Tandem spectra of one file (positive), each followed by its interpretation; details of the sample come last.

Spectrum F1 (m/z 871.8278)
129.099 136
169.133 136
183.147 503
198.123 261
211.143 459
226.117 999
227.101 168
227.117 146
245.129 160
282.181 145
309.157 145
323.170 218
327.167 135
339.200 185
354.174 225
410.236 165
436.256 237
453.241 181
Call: Unassigned. RT 5.0 min.

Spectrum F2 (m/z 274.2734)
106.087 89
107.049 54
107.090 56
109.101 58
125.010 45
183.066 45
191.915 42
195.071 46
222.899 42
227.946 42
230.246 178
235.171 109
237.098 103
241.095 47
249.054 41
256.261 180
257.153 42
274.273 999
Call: C16H36NO2+; most likely C16H35NO2 as [M+H]+. No structure assigned. RT 5.3 min.

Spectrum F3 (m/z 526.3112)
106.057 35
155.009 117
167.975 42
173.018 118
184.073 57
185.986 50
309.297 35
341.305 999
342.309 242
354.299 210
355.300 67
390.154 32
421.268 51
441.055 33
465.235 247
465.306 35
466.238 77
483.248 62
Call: Likely the lipid LPS 18:0 (C24H48NO9P, [M+H]+). RT 7.1 min.
Annotated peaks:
  184.073 C5H15NO4P+
  341.305 C21H41O3+
  354.299 C21H40NO3+

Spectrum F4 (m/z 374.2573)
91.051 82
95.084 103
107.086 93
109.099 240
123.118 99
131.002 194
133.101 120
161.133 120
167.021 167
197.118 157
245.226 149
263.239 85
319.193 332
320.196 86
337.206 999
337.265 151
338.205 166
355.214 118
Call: Small ions: 161.133 C12H17+, 133.101 C10H13+, 107.086 C8H11+. RT 7.7 min.

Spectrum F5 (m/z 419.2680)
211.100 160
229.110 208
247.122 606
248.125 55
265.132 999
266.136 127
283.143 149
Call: Formula candidates: C19H39N4O4S+ (score 0.11, explains 74%). RT 6.1 min.

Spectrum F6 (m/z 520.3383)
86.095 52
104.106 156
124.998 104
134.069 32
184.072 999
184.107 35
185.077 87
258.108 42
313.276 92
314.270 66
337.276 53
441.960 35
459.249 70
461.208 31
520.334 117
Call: Tentatively the lipid LPC 18:2 (C26H50NO7P, [M+H]+). This scan alone may not settle the call. RT 6.4 min.
Annotated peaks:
  104.106 C5H14NO+
  184.072 C9H12O4+•
  314.270 C18H36NO3+
  520.334 C26H51NO7P+ (precursor)

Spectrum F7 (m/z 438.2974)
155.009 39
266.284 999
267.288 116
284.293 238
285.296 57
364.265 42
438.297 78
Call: Tentatively the lipid LPE O-16:1 (C21H44NO6P, [M+H]+). This scan alone may not settle the call. RT 6.7 min.
Annotated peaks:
  266.284 C18H36N+
  284.293 C18H38NO+
  438.297 C21H45NO6P+ (precursor)

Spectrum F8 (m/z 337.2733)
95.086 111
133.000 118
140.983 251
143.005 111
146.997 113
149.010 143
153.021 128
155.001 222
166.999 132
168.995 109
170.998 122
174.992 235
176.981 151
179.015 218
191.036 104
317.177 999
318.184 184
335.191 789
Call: Tentative composition C21H37O3+. Some main peaks are unassigned, so the spectrum may be mixed. RT 7.7 min.

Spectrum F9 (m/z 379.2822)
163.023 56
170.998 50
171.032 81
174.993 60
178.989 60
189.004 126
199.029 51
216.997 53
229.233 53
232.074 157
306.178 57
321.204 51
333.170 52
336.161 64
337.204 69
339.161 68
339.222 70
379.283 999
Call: The ion is C21H40NaO4+. Another ion of the same compound would help confirm this. RT 8.1 min.

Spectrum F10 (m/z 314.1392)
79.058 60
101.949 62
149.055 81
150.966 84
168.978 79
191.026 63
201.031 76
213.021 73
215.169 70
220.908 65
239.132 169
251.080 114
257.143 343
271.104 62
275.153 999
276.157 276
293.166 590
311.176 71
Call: Tentative composition C18H20NO4+. This scan alone may not settle the call. Some main peaks are unassigned, so the spectrum may be mixed. RT 7.1 min.

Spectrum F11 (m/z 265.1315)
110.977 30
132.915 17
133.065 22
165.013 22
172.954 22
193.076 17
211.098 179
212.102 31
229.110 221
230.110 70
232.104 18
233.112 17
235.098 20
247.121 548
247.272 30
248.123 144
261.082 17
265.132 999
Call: Losses from the precursor: H2O to 247.121, 2 H2O to 229.110. RT 6.1 min.

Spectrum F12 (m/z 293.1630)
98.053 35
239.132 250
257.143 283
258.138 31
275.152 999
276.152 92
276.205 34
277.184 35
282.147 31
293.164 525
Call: Losses from the precursor: H2O to 275.152, 2 H2O to 257.143, 3 H2O to 239.132. RT 7.0 min.

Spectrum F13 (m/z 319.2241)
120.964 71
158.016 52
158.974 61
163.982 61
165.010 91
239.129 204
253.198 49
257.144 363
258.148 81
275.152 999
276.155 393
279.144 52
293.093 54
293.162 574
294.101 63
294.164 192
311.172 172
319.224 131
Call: The ion is C18H32NaO3+. Another ion of the same compound would help confirm this. Some main peaks are unassigned, so the spectrum may be mixed. RT 7.0 min.

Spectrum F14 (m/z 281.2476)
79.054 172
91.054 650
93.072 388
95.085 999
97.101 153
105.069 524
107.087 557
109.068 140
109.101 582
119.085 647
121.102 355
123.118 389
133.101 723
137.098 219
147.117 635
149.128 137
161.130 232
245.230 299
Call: The ion is C18H33O2+. This scan alone may not settle the call. RT 8.1 min.
Annotated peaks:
  79.054 C6H7+
  91.054 C7H7+
  95.085 C7H11+
  97.101 C7H13+
  105.069 C8H9+
  109.101 C8H13+
  119.085 C9H11+
  133.101 C10H13+
  147.117 C11H15+

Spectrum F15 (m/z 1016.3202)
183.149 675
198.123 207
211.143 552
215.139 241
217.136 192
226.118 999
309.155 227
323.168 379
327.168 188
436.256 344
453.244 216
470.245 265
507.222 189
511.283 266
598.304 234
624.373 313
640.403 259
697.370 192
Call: No confident match or formula. RT 5.1 min.

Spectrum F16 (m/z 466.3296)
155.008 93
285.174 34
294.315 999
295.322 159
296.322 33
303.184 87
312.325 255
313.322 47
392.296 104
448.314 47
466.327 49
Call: Likely the lipid LPE O-18:1 (C23H48NO6P, [M+H]+). This scan alone may not settle the call. RT 7.3 min.
Annotated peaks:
  294.315 C20H40N+
  312.325 C20H42NO+
  466.327 C23H49NO6P+ (precursor)

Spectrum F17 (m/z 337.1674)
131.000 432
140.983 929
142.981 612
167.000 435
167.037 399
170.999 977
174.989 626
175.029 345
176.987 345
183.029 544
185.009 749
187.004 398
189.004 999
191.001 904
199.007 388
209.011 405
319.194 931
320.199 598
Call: Reads as metal adduct ion. This scan alone may not settle the call. RT 8.2 min.

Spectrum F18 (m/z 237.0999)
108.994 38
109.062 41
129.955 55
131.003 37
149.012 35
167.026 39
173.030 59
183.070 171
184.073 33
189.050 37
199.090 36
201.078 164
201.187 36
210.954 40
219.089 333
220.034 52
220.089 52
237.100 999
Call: Losses from the precursor: H2O to 219.089, 2 H2O to 201.078. RT 5.2 min.

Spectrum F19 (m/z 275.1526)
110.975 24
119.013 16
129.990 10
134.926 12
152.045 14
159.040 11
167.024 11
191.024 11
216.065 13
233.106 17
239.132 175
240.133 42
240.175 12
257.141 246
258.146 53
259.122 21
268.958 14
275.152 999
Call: Losses from the precursor: H2O to 257.141, 2 H2O to 239.132. RT 7.0 min.

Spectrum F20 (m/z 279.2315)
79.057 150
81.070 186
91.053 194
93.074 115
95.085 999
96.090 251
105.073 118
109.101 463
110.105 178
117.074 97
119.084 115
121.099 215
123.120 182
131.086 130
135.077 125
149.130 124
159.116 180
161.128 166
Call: The ion is C18H31O2+. This scan alone may not settle the call. RT 7.7 min.

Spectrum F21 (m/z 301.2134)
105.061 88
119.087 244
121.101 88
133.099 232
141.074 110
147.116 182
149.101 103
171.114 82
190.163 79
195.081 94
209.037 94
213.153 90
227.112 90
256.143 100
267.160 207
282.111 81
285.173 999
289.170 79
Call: Tentative composition C18H30NaO2+. This scan alone may not settle the call. Some main peaks are unassigned, so the spectrum may be mixed. RT 7.7 min.

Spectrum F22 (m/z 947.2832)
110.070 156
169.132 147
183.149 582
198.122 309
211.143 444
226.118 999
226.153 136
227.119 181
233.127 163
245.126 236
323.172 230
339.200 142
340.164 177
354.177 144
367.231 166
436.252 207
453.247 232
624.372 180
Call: Not annotated. RT 5.1 min.

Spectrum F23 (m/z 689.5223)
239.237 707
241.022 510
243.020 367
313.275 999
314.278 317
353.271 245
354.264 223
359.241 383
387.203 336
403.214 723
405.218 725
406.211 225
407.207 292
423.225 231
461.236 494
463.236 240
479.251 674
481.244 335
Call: Unknown. RT 8.0 min.

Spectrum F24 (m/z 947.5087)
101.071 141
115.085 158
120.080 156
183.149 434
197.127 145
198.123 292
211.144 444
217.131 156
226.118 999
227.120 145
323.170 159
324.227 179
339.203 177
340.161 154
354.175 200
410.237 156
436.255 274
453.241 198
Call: Small ions: 120.080 C8H10N+, 101.071 C4H9N2O+. Often a marker: 120.080 (phenylalanine immonium); isomers are possible. RT 5.0 min.

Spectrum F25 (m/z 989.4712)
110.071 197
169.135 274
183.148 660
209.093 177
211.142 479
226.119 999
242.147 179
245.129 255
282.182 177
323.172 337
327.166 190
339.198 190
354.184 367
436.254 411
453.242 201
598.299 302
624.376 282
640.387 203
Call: Small ions: 110.071 C5H8N3+. Often a marker: 110.071 (histidine immonium); isomers are possible. RT 5.3 min.

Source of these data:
Organism or sample type: Homo sapiens
MS platform: maXis
Clinical group: healthy
Method: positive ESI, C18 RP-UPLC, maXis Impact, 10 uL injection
Extract: methanol-water (4:1)
Material: breast milk
